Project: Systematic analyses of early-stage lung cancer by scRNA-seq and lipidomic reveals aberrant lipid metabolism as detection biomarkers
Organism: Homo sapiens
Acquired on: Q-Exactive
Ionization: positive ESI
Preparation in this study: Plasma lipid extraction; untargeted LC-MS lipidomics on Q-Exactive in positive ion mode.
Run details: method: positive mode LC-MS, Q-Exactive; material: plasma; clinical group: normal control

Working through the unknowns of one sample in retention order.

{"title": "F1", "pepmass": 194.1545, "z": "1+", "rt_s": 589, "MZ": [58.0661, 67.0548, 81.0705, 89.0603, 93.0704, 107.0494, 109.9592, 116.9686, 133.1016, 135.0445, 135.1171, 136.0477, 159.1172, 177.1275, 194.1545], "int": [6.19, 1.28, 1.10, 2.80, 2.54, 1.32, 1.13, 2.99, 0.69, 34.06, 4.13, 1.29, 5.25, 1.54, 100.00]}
Likely formula C12H19NO ([M+H]+, ion C12H20NO+).

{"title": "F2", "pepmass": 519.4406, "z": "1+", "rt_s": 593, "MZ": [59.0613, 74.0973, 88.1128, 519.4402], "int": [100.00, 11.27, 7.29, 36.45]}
Ion formula C31H60NaO4+; adduct and structure open. This ion alone may not settle the call. Some main peaks are unassigned, so the spectrum may be mixed.

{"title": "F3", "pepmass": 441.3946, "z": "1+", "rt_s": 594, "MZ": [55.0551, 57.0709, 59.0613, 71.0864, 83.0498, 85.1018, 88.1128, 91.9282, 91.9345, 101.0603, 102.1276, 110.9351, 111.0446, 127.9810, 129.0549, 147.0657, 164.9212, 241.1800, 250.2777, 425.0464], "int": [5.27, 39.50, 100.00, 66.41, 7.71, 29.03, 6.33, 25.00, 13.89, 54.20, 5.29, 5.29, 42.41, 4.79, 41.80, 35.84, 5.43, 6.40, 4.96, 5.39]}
Likely formula C27H52O4 ([M+H]+, ion C27H53O4+). Class: Fatty Acyls.
Annotated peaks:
241.1800 C14H25O3+
147.0657 C6H11O4+
129.0549 C6H9O3+
111.0446 C6H7O2+
101.0603 C5H9O2+
85.1018 C6H13+
83.0498 C5H7O+
71.0864 C5H11+
57.0709 C4H9+
55.0551 C4H7+
Ranked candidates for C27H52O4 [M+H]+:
CCCCCCCCCCCCCOC(=O)CCCCC(=O)OCCCCCCCC (in silico) (0.14)
none of these (0.86)

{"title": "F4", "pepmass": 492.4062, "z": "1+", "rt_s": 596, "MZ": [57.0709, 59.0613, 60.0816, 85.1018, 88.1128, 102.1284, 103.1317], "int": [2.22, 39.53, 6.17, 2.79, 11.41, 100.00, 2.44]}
Ion formula probably C30H54NO4+.
Annotated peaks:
102.1284 C6H16N+
88.1128 C5H14N+
60.0816 C3H10N+

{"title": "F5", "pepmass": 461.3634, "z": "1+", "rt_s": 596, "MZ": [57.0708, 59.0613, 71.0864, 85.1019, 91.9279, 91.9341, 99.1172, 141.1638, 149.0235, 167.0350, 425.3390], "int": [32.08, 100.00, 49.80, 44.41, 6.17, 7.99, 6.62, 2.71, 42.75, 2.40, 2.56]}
Ion formula C29H49O4+; adduct and structure open. Class: Benzene and substituted derivatives.
Annotated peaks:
149.0235 C8H5O3+
99.1172 C7H15+
85.1019 C6H13+
71.0864 C5H11+
57.0708 C4H9+

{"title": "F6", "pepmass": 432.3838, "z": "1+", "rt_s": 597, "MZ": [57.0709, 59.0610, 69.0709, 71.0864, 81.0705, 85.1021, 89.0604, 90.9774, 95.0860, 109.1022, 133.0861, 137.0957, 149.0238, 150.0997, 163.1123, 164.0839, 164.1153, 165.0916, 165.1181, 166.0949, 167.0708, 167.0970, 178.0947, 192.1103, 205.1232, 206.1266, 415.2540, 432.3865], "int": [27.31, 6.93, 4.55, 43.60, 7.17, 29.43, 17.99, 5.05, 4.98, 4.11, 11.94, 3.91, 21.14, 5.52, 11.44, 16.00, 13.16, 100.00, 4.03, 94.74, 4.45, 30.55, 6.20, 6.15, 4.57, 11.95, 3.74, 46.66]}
Ion formula probably C28H50NO2+.
Annotated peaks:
432.3865 C28H50NO2+ precursor
205.1232 C13H17O2+
165.0916 C10H13O2+
163.1123 C11H15O+
109.1022 C8H13+
95.0860 C7H11+
85.1021 C6H13+
81.0705 C6H9+
71.0864 C5H11+
69.0709 C5H9+
57.0709 C4H9+

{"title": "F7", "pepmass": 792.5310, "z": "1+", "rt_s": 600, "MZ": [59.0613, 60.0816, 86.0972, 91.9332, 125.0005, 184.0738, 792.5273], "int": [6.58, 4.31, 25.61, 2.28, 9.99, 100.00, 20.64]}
Small ions: 86.0972 C5H12N+, 59.0613 C2H7N2+.

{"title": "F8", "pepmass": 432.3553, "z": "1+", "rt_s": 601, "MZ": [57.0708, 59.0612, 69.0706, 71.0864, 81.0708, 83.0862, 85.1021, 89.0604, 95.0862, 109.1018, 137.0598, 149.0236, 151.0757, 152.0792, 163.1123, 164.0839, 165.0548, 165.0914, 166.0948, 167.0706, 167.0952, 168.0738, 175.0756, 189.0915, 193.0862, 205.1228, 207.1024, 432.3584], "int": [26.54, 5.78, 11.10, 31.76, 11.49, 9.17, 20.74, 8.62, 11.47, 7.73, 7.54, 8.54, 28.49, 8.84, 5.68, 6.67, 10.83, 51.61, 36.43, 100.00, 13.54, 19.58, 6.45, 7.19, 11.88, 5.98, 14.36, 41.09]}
Small ions: 109.1018 C8H13+, 95.0862 C7H11+, 89.0604 C4H9O2+, 85.1021 C6H13+, 83.0862 C6H11+, 81.0708 C6H9+, 71.0864 C5H11+, 69.0706 C5H9+, 59.0612 C2H7N2+, 57.0708 C4H9+.
